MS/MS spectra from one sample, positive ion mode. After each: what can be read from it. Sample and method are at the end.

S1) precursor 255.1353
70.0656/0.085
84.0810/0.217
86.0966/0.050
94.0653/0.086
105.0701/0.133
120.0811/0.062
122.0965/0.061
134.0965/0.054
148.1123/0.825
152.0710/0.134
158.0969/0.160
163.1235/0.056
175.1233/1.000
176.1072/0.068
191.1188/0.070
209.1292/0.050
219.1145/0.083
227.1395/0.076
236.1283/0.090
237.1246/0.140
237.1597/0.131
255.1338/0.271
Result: [M+H]+ of C12H18N2O4; a weak lead is pyrraline, NC(CCCCn1c(C=O)ccc1CO)C(=O)O or something close to it. (p = 0.67). Eluted at 41 s.
Possible structures for C12H18N2O4 [M+H]+ (probability): pyrraline, NC(CCCCn1c(C=O)ccc1CO)C(=O)O, p=0.35; other, p=0.65
Assigned peaks: 70.0656 C4H8N+ (C8H11NO4 lost); 84.0810 C5H10N+ (C7H9NO4 lost); 86.0966 C5H12N+ (C7H7NO4 lost); 94.0653 C6H8N+ (C6H11NO4 lost); 105.0701 C8H9+ (C4H10N2O4 lost); 120.0811 C8H10N+ (C4H9NO4 lost); 122.0965 C8H12N+ (C4H7NO4 lost); 134.0965 C9H12N+ (C3H7NO4 lost); 148.1123 C10H14N+ (C2H5NO4 lost); 152.0710 C8H10NO2+ (C4H9NO2 lost); 158.0969 C11H12N+ (CH7NO4 lost); 163.1235 C10H15N2+ (C2H4O4 lost); 175.1233 C11H15N2+ (CH4O4 lost); 176.1072 C11H14NO+ (CH5NO3 lost); 191.1188 C11H15N2O+ (CH2O2 + H2O lost); 209.1292 C11H17N2O2+ (CH2O2 lost); 219.1145 C12H15N2O2+ (2 H2O lost); 227.1395 C11H19N2O3+ (CO lost); 237.1246 C12H17N2O3+ (H2O lost); 255.1338 C12H19N2O4+ (precursor)

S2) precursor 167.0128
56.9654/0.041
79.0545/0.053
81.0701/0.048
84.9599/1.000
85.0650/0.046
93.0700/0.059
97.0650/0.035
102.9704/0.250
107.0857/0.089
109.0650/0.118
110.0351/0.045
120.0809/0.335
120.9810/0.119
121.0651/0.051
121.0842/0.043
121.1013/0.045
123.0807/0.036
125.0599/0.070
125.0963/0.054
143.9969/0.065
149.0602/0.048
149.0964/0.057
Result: Reads as calcium adduct ion (CaC5H7N2O2+). A better scan would help confirm this. (p = 0.84). Eluted at 42 s.

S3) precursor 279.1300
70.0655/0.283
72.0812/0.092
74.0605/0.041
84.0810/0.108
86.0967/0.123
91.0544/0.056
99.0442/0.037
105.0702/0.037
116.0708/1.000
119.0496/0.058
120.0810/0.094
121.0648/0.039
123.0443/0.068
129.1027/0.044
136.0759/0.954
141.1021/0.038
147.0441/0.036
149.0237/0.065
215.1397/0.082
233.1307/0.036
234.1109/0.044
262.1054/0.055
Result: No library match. Ranked ion formulas (unconfirmed): C9H19N4O6+ (93% of fragment height). Small ions: 120.0810 C8H10N+, 116.0708 C5H10NO2+, 91.0544 C7H7+, 86.0967 C5H12N+, 84.0810 C5H10N+, 72.0812 C4H10N+, 70.0655 C4H8N+. Eluted at 39 s.

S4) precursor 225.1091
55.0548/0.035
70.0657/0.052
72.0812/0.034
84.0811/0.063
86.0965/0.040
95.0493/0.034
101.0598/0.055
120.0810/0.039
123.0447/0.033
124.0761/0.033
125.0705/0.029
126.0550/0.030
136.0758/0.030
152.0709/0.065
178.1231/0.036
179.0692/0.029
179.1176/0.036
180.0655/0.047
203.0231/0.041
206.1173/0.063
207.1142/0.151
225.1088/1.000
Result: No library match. No formula scored well. Small ions: 55.0548 C4H7+. Eluted at 40 s.

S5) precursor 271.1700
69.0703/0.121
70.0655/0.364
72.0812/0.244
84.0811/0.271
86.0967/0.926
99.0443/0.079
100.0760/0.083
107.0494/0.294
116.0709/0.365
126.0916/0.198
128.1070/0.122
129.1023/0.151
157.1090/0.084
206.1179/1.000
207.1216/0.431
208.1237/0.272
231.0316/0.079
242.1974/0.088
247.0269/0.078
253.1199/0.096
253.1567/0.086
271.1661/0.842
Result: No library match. No formula scored well. Small ions: 86.0967 C5H12N+, 84.0811 C5H10N+, 72.0812 C4H10N+, 70.0655 C4H8N+, 69.0703 C5H9+. Eluted at 42 s.

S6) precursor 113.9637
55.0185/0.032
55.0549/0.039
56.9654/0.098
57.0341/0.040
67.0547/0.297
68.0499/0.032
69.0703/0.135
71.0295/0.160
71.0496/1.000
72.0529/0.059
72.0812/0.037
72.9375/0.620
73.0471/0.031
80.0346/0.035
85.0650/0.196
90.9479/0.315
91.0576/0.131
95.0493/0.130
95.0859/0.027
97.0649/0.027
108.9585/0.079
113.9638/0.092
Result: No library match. No formula scored well. Eluted at 40 s.

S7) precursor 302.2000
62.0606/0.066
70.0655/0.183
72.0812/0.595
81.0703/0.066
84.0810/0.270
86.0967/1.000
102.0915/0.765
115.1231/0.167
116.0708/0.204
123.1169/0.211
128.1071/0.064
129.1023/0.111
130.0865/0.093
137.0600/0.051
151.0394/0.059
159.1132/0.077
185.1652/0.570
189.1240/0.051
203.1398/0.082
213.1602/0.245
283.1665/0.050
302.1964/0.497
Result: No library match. No formula scored well. Small ions: 123.1169 C9H15+, 115.1231 C6H15N2+, 86.0967 C5H12N+, 84.0810 C5H10N+, 81.0703 C6H9+, 72.0812 C4H10N+, 70.0655 C4H8N+, 62.0606 C2H8NO+. Eluted at 41 s.

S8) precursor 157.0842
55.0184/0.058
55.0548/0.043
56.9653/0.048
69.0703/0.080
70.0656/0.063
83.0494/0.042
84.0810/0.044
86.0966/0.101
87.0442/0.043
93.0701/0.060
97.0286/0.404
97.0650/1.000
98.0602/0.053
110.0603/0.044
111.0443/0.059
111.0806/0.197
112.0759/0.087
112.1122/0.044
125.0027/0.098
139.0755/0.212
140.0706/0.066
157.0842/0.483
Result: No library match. No formula scored well. Small ions: 93.0701 C7H9+. Eluted at 37 s.

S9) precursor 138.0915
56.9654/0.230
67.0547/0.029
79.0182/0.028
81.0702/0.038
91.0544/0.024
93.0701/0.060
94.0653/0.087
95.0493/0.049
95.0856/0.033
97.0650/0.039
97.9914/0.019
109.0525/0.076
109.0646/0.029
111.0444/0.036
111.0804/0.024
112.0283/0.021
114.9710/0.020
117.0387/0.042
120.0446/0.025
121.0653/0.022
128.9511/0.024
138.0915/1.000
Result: Likely formula C8H11NO ([M+H]+, ion C8H12NO+). (p = 0.75). Eluted at 39 s.
Assigned peaks: 67.0547 C5H7+ (C3H5NO lost); 79.0182 C5H3O+ (C3H9N lost); 81.0702 C6H9+ (C2H3NO lost); 91.0544 C7H7+ (CH5NO lost); 93.0701 C7H9+ (CH3NO lost); 94.0653 C6H8N+ (C2H4O lost); 95.0493 C6H7O+ (C2H5N lost); 95.0856 C7H11+ (HNCO lost); 97.0650 C6H9O+ (C2H3N lost); 109.0525 C6H7NO+•; 109.0646 C7H9O+ (CH3N lost); 111.0804 C7H11O+ (HCN lost); 121.0653 C8H9O+ (NH3 lost); 138.0915 C8H12NO+ (precursor)

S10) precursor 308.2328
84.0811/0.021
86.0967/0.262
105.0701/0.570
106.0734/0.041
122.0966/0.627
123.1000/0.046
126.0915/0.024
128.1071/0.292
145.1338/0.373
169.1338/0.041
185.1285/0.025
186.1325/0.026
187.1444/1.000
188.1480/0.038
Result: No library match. Ranked ion formulas (unconfirmed): C17H30N3O2+ (85% of fragment height). Small ions: 122.0966 C8H12N+, 105.0701 C8H9+, 86.0967 C5H12N+. Eluted at 43 s.

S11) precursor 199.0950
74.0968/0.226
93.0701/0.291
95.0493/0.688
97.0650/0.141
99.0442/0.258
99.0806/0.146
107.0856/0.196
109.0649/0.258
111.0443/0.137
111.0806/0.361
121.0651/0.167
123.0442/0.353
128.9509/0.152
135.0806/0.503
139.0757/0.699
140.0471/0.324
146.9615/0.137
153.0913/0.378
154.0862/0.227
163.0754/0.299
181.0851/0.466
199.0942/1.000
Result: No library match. No formula scored well. Losses from the precursor: H2O to 181.0851. Small ions: 107.0856 C8H11+, 93.0701 C7H9+. Eluted at 43 s.

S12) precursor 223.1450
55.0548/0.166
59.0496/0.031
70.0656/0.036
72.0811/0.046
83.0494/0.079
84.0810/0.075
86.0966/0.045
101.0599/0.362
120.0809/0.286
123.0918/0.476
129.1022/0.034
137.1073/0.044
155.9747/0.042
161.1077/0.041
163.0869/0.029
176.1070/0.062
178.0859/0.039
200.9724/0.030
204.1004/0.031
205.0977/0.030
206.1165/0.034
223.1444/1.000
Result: Tentative composition C12H19N2O2+. (p = 0.70). Eluted at 38 s.
Assigned peaks: 55.0548 C4H7+ (C8H12N2O2 lost); 59.0496 C3H7O+ (C9H12N2O lost); 70.0656 C4H8N+ (C8H11NO2 lost); 72.0811 C4H10N+ (C8H9NO2 lost); 83.0494 C5H7O+ (C7H12N2O lost); 84.0810 C5H10N+ (C7H9NO2 lost); 86.0966 C5H12N+ (C7H7NO2 lost); 101.0599 C5H9O2+ (C7H10N2 lost); 120.0809 C8H10N+ (C4H9NO2 lost); 123.0918 C7H11N2+ (C5H8O2 lost); 129.1022 C6H13N2O+ (C6H6O lost); 137.1073 C8H13N2+ (C4H6O2 lost); 161.1077 C10H13N2+ (C2H6O2 lost); 163.0869 C9H11N2O+ (C3H8O lost); 176.1070 C11H14NO+ (CH5NO lost); 178.0859 C10H12NO2+ (C2H7N lost); 206.1165 C12H16NO2+ (NH3 lost); 223.1444 C12H19N2O2+ (precursor)

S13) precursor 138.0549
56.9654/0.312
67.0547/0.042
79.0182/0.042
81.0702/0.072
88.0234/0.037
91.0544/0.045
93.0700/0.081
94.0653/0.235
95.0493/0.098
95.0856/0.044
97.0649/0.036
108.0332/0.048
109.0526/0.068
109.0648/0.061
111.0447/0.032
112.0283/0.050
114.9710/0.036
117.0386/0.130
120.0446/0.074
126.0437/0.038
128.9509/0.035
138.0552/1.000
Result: Composition C7H8NO2+; not identified further. Eluted at 43 s.

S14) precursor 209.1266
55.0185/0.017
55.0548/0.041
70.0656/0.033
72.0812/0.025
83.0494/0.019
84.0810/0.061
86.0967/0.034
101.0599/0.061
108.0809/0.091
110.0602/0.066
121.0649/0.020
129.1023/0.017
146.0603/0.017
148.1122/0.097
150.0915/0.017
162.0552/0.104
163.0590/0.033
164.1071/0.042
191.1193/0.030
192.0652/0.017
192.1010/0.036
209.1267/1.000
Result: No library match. No formula scored well. Losses from the precursor: NH3 to 192.1010. Small ions: 148.1122 C10H14N+, 108.0809 C7H10N+, 86.0967 C5H12N+, 84.0810 C5H10N+, 72.0812 C4H10N+, 70.0656 C4H8N+, 55.0548 C4H7+, 55.0185 C3H3O+. Eluted at 37 s.

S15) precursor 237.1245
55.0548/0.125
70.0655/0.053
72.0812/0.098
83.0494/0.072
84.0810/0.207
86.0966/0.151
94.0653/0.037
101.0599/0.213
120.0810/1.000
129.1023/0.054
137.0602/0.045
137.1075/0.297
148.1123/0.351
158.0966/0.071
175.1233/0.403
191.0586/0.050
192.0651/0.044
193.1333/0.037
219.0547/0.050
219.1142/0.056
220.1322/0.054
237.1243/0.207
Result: Likely formula C12H16N2O3 ([M+H]+, ion C12H17N2O3+). (p = 0.77). Eluted at 39 s.
Assigned peaks: 55.0548 C4H7+ (C8H10N2O3 lost); 70.0655 C4H8N+ (C8H9NO3 lost); 72.0812 C4H10N+ (C8H7NO3 lost); 83.0494 C5H7O+ (C7H10N2O2 lost); 84.0810 C5H10N+ (C7H7NO3 lost); 86.0966 C5H12N+ (C7H5NO3 lost); 101.0599 C5H9O2+ (C7H8N2O lost); 120.0810 C8H10N+ (C4H7NO3 lost); 129.1023 C6H13N2O+ (C6H4O2 lost); 137.0602 C8H9O2+ (C4H8N2O lost); 137.1075 C8H13N2+ (C4H4O3 lost); 148.1123 C10H14N+ (C2H3NO3 lost); 158.0966 C11H12N+ (CH5NO3 lost); 175.1233 C11H15N2+ (CH2O3 lost); 192.0651 C10H10NO3+ (C2H7N lost); 219.1142 C12H15N2O2+ (H2O lost); 237.1243 C12H17N2O3+ (precursor)

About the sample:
Sample origin: Homo sapiens
Acquired on: Q Exactive
Sample metadata: extract: ethanol-water (9:1); method: C18 positive ESI, Q Exactive; clinical group: healthy; material: feces
Dataset: Amerindians UrbanizationGradient
Keywords: feces, urine, skin, urban
Accession: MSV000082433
